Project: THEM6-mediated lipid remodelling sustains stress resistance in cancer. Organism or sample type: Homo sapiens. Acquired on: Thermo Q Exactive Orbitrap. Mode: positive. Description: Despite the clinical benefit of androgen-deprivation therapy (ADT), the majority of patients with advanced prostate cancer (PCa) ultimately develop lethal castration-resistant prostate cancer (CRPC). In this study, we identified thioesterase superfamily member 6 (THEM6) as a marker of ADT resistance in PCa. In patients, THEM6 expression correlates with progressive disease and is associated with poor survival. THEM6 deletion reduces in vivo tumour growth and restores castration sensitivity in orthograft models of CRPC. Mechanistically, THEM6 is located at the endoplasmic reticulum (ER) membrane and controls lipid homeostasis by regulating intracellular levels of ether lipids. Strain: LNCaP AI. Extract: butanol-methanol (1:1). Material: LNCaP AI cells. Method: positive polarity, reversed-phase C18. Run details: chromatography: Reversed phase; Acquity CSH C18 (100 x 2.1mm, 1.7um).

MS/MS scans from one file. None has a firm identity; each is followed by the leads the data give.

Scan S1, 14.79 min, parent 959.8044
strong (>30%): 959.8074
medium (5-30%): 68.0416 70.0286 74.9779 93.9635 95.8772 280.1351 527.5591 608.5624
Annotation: Ion formula C61H108NaO6+; adduct and structure open. Another ion of the same compound would help confirm this.

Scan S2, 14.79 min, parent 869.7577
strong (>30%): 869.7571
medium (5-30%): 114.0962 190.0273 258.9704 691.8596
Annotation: Ion formula C54H102NaO6+; adduct and structure open. Another ion of the same compound would help confirm this.

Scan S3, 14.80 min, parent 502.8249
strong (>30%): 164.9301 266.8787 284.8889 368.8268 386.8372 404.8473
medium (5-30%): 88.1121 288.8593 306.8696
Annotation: Reads as inorganic or metal-containing ion. Estimated probability 0.80.

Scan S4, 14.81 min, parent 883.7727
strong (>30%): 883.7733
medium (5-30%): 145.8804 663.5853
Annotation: Best ion formula, uncertain: C55H104NaO6+. A better scan would help confirm this.

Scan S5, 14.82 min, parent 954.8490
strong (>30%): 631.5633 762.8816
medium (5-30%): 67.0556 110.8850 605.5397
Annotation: Ion formula C61H112NO6+; adduct and structure open.

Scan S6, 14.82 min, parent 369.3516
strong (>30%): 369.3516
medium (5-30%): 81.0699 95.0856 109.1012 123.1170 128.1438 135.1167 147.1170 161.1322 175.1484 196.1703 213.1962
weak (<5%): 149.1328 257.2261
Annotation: Tentatively Cholesterol, CC(C)CCCC(C)C1CCC2C3CC=C4CC(O)CCC4(C)C3CCC12C or a related isomer (C27H46O, [M+H-H2O]+). Estimated probability 0.64.
Annotated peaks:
81.0699: C6H9+
95.0856: C7H11+
109.1012: C8H13+
123.1170: C9H15+
135.1167: C10H15+
147.1170: C11H15+
149.1328: C11H17+
161.1322: C12H17+
175.1484: C13H19+
257.2261: C19H29+
369.3516: C27H45+ (precursor)
Structure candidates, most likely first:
Cholesterol, CC(C)CCCC(C)C1CCC2C3CC=C4CC(O)CCC4(C)C3CCC12C as [M+H-H2O]+ (0.25)
5-beta-cholestan-3-beta,6-beta-diol, CC(C)CCCC(C)C1CCC2C3CC(O)C4CC(O)CCC4(C)C3CCC12C as [M+H-2H2O]+ (0.07)
5alpha-Hydroxycholesterol, CC(C)CCCC(C)C1CCC2C3CCC4(O)CC(O)CCC4(C)C3CCC12C as [M+H-2H2O]+ (0.05)
CCCCCCC(C)C1CCC2C3CC=C4CC(O)CCC4(C)C3CCC12C as [M+H-H2O]+ (0.04)
5beta-cholestane-3alpha,7alpha-diol, CC(C)CCCC(C)C1CCC2C3C(O)CC4CC(O)CCC4(C)C3CCC12C as [M+H-2H2O]+ (0.04)
not listed (0.55)

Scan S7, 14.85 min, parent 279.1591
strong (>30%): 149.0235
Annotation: Ion C16H23O4+, likely [M+H]+ of C16H22O4; structure open. Class: Benzene and substituted derivatives. Estimated probability 0.77.
Annotated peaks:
149.0235: C8H5O3+
Structure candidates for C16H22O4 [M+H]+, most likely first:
Dibutyl phthalate, CCCCOC(=O)c1ccccc1C(=O)OCCCC (0.47)
Octyl hydrogen phthalate, CCCCCCCCOC(=O)c1ccccc1C(=O)O (0.11)
Diisobutyl phthalate, CC(C)COC(=O)c1ccccc1C(=O)OCC(C)C (0.06)
Butyl isobutyl phthalate, CCCCOC(=O)c1ccccc1C(=O)OCC(C)C (0.04)
not listed (0.32)

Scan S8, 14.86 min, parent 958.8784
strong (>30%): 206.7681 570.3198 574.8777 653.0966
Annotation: Best ion formula, uncertain: C61H116NO6+. Much of the strong signal is not assigned to this ion.

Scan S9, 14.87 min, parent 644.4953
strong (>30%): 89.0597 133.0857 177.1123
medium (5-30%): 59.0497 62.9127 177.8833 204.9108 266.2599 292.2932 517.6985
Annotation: Ion C32H70NO11+, likely [M+NH4]+ of C32H66O11; structure open. Estimated probability 0.85.
Annotated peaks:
59.0497: C3H7O+
89.0597: C4H9O2+
133.0857: C6H13O3+
177.1123: C8H17O4+
Structure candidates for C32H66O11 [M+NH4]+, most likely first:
CCCCCCCCCCCCOCCOCCOCCOCCOCCOCCOCCOCCOCCOCCO (0.37)
CC(C)CC(C)CC(CC(C)C)OCCOCCOCCOCCOCCOCCOCCOCCOCCOCCO (0.06)
CCCCCCCCCCC(C)OCCOCCOCCOCCOCCOCCOCCOCCOCCOCCO (in silico) (0.04)
not listed (0.53)

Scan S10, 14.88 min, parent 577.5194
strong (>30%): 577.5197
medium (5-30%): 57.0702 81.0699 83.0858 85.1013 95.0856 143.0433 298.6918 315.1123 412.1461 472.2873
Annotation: Best ion formula, uncertain: C37H69O4+. Class: Glycerolipids. Estimated probability 0.80.
Annotated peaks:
57.0702: C4H9+
81.0699: C6H9+
83.0858: C6H11+
85.1013: C6H13+
95.0856: C7H11+
577.5197: C37H69O4+ (precursor)

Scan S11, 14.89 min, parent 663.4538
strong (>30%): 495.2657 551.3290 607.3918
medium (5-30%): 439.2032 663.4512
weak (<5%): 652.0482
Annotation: [M+H]+ of C42H63O4P, probably Tris(2,4-di-tert-butylphenyl)phosphate, CC(C)(C)c1ccc(OP(=O)(Oc2ccc(C(C)(C)C)cc2C(C)(C)C)Oc2ccc(C(C)(C)C)cc2C(C)(C)C)c(C(C)(C)C)c1. Estimated probability 0.80.
Annotated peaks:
439.2032: C26H32O4P+
495.2657: C30H40O4P+
551.3290: C34H48O4P+
607.3918: C38H56O4P+
663.4512: C42H64O4P+ (precursor)
Structure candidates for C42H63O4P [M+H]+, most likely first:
Tris(2,4-di-tert-butylphenyl)phosphate, CC(C)(C)c1ccc(OP(=O)(Oc2ccc(C(C)(C)C)cc2C(C)(C)C)Oc2ccc(C(C)(C)C)cc2C(C)(C)C)c(C(C)(C)C)c1 (0.80)
tris(3,5-ditert-butylphenyl) phosphate, CC(C)(C)c1cc(OP(=O)(Oc2cc(C(C)(C)C)cc(C(C)(C)C)c2)Oc2cc(C(C)(C)C)cc(C(C)(C)C)c2)cc(C(C)(C)C)c1 (0.04)
not listed (0.16)

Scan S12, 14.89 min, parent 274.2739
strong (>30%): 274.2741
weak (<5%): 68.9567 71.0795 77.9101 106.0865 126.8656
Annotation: Best ion formula, uncertain: C16H36NO2+.

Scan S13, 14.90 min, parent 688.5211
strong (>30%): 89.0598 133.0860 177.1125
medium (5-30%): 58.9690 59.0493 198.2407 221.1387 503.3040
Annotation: Ion C34H74NO12+, likely [M+NH4]+ of C34H70O12; structure open. Class: Organooxygen compounds. Estimated probability 0.86.
Annotated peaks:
59.0493: C3H7O+
89.0598: C4H9O2+
133.0860: C6H13O3+
177.1125: C8H17O4+
221.1387: C10H21O5+
Structure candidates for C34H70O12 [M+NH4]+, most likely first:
CCCCCCCCCCCCOCCOCCOCCOCCOCCOCCOCCOCCOCCOCCOCCO (0.36)
CCCCCCCCCCC(C)OCCOCCOCCOCCOCCOCCOCCOCCOCCOCCOCCO (in silico) (0.04)
not listed (0.60)

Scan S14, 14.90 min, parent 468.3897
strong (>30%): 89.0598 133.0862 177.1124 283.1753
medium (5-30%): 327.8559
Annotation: Ion C24H54NO7+, likely [M+NH4]+ of C24H50O7; structure open. Class: Organooxygen compounds. Estimated probability 0.77.
Annotated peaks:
283.1753: C12H27O7+
Structure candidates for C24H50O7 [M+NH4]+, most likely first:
Hexaethylene glycol monododecyl ether, CCCCCCCCCCCCOCCOCCOCCOCCOCCOCCO (0.14)
CCCCCCCCCCC(C)OCCOCCOCCOCCOCCOCCO (in silico) (0.10)
CC(C)CC(C)CC(CC(C)C)OCCOCCOCCOCCOCCOCCO (0.05)
not listed (0.71)

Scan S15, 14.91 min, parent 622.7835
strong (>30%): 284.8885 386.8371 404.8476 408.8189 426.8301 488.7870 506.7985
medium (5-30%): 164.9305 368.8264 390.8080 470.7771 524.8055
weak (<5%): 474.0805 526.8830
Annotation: Reads as inorganic or metal-containing ion. Estimated probability 0.80.

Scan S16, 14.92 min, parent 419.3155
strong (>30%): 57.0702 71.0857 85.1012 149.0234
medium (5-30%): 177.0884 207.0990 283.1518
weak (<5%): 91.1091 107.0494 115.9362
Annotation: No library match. Candidate ion formulas, none certain: C26H43O4+ (score 0.78, explains 64%). If right, neutral C26H42O4, [M+H]+. If C26H43O4+: fragments: 149.0234 C8H5O3+, 107.0494 C7H7O+, 85.1012 C6H13+, 71.0857 C5H11+, 57.0702 C4H9+.

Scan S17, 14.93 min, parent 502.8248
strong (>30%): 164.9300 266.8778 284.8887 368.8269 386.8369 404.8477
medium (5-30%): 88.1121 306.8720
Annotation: Reads as inorganic or metal-containing ion. Estimated probability 0.80.

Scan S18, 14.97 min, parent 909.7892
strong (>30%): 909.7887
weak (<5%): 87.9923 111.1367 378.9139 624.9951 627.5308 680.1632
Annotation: Ion formula C57H106NaO6+; adduct and structure open. A better scan would help confirm this.

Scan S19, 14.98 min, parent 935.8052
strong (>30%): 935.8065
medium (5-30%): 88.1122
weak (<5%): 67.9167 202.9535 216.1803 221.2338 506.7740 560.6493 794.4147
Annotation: Ion formula C59H108NaO6+; adduct and structure open. Another ion of the same compound would help confirm this.

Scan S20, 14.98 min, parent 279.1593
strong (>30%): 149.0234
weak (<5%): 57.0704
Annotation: Tentatively Dibutyl phthalate, CCCCOC(=O)c1ccccc1C(=O)OCCCC or a related isomer (C16H22O4, [M+H]+). Class: Benzene and substituted derivatives. Estimated probability 0.52.
Annotated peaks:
57.0704: C4H9+
149.0234: C8H5O3+
Structure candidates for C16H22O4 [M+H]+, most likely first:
Dibutyl phthalate, CCCCOC(=O)c1ccccc1C(=O)OCCCC (0.34)
Octyl hydrogen phthalate, CCCCCCCCOC(=O)c1ccccc1C(=O)O (0.10)
Butyl isobutyl phthalate, CCCCOC(=O)c1ccccc1C(=O)OCC(C)C (0.07)
Diisobutyl phthalate, CC(C)COC(=O)c1ccccc1C(=O)OCC(C)C (0.06)
not listed (0.43)

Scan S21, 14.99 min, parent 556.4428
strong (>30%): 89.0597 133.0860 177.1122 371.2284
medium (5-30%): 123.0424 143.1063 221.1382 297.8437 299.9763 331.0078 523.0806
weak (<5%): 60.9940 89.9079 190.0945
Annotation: Likely Octaethylene glycol monododecyl ether, CCCCCCCCCCCCOCCOCCOCCOCCOCCOCCOCCOCCO or a close isomer (C28H58O9, [M+NH4]+). Class: Organooxygen compounds. Estimated probability 0.74.
Annotated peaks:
89.0597: C4H9O2+
133.0860: C6H13O3+
143.1063: C8H15O2+
177.1122: C8H17O4+
221.1382: C10H21O5+
371.2284: C16H35O9+
Structure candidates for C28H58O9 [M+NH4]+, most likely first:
Octaethylene glycol monododecyl ether, CCCCCCCCCCCCOCCOCCOCCOCCOCCOCCOCCOCCO (0.74)
not listed (0.26)

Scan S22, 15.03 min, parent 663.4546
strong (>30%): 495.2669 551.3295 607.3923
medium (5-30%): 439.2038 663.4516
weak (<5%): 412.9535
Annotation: [M+H]+ of C42H63O4P, probably Tris(2,4-di-tert-butylphenyl)phosphate, CC(C)(C)c1ccc(OP(=O)(Oc2ccc(C(C)(C)C)cc2C(C)(C)C)Oc2ccc(C(C)(C)C)cc2C(C)(C)C)c(C(C)(C)C)c1. Class: Organic phosphoric acids and derivatives. Estimated probability 0.80.
Annotated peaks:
439.2038: C26H32O4P+
495.2669: C30H40O4P+
551.3295: C34H48O4P+
607.3923: C38H56O4P+
663.4516: C42H64O4P+ (precursor)
Structure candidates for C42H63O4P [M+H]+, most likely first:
Tris(2,4-di-tert-butylphenyl)phosphate, CC(C)(C)c1ccc(OP(=O)(Oc2ccc(C(C)(C)C)cc2C(C)(C)C)Oc2ccc(C(C)(C)C)cc2C(C)(C)C)c(C(C)(C)C)c1 (0.80)
tris(3,5-ditert-butylphenyl) phosphate, CC(C)(C)c1cc(OP(=O)(Oc2cc(C(C)(C)C)cc(C(C)(C)C)c2)Oc2cc(C(C)(C)C)cc(C(C)(C)C)c2)cc(C(C)(C)C)c1 (0.04)
not listed (0.16)

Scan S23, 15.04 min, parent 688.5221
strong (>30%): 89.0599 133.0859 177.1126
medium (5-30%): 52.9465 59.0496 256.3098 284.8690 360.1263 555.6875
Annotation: Tentatively CCCCCCCCCCCCOCCOCCOCCOCCOCCOCCOCCOCCOCCOCCOCCO or a related isomer (C34H70O12, [M+NH4]+). Estimated probability 0.67.
Annotated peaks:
59.0496: C3H7O+
89.0599: C4H9O2+
133.0859: C6H13O3+
177.1126: C8H17O4+
Structure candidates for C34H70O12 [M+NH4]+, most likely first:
CCCCCCCCCCCCOCCOCCOCCOCCOCCOCCOCCOCCOCCOCCOCCO (0.67)
not listed (0.33)

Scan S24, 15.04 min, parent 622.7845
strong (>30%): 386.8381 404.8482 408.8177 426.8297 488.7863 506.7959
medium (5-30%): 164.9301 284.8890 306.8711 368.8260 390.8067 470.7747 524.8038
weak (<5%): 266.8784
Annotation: Reads as inorganic or metal-containing ion. Estimated probability 0.80.

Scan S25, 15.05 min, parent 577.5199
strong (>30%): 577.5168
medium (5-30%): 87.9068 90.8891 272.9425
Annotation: Best ion formula, uncertain: C37H69O4+. A better scan would help confirm this.

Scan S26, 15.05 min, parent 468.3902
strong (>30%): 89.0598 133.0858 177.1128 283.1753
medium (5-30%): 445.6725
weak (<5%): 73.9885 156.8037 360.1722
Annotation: Ion C24H54NO7+, likely [M+NH4]+ of C24H50O7; structure open. Class: Organooxygen compounds. Estimated probability 0.88.
Annotated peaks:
283.1753: C12H27O7+
Structure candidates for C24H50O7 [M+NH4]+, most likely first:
Hexaethylene glycol monododecyl ether, CCCCCCCCCCCCOCCOCCOCCOCCOCCOCCO (0.15)
CCCCCCCCCCC(C)OCCOCCOCCOCCOCCOCCO (in silico) (0.05)
CCCCCCCC(CCCC)OCCOCCOCCOCCOCCOCCO (0.04)
not listed (0.76)

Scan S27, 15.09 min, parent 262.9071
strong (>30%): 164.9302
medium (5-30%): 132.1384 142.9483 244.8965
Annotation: Reads as inorganic or metal-containing ion. Estimated probability 0.80.

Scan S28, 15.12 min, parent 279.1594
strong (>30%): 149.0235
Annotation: Tentatively Dibutyl phthalate, CCCCOC(=O)c1ccccc1C(=O)OCCCC or a related isomer (C16H22O4, [M+H]+). Class: Benzene and substituted derivatives. Estimated probability 0.52.
Annotated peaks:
149.0235: C8H5O3+
Structure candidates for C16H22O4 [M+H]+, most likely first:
Dibutyl phthalate, CCCCOC(=O)c1ccccc1C(=O)OCCCC (0.34)
Octyl hydrogen phthalate, CCCCCCCCOC(=O)c1ccccc1C(=O)O (0.12)
Butyl isobutyl phthalate, CCCCOC(=O)c1ccccc1C(=O)OCC(C)C (0.06)
Diisobutyl phthalate, CC(C)COC(=O)c1ccccc1C(=O)OCC(C)C (0.06)
not listed (0.42)

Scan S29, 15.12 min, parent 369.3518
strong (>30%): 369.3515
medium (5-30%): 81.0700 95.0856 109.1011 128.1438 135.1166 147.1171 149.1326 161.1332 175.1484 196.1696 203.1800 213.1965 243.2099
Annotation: Tentatively Cholesterol, CC(C)CCCC(C)C1CCC2C3CC=C4CC(O)CCC4(C)C3CCC12C or a related isomer (C27H46O, [M+H-H2O]+). Class: Steroids and steroid derivatives. Estimated probability 0.63.
Annotated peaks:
81.0700: C6H9+
95.0856: C7H11+
109.1011: C8H13+
135.1166: C10H15+
147.1171: C11H15+
149.1326: C11H17+
161.1332: C12H17+
175.1484: C13H19+
203.1800: C15H23+
243.2099: C18H27+
369.3515: C27H45+ (precursor)
Structure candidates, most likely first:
Cholesterol, CC(C)CCCC(C)C1CCC2C3CC=C4CC(O)CCC4(C)C3CCC12C as [M+H-H2O]+ (0.24)
5-beta-cholestan-3-beta,6-beta-diol, CC(C)CCCC(C)C1CCC2C3CC(O)C4CC(O)CCC4(C)C3CCC12C as [M+H-2H2O]+ (0.07)
5alpha-Hydroxycholesterol, CC(C)CCCC(C)C1CCC2C3CCC4(O)CC(O)CCC4(C)C3CCC12C as [M+H-2H2O]+ (0.05)
CCCCCCC(C)C1CCC2C3CC=C4CC(O)CCC4(C)C3CCC12C as [M+H-H2O]+ (0.04)
5beta-cholestane-3alpha,7alpha-diol, CC(C)CCCC(C)C1CCC2C3C(O)CC4CC(O)CCC4(C)C3CCC12C as [M+H-2H2O]+ (0.04)
not listed (0.56)
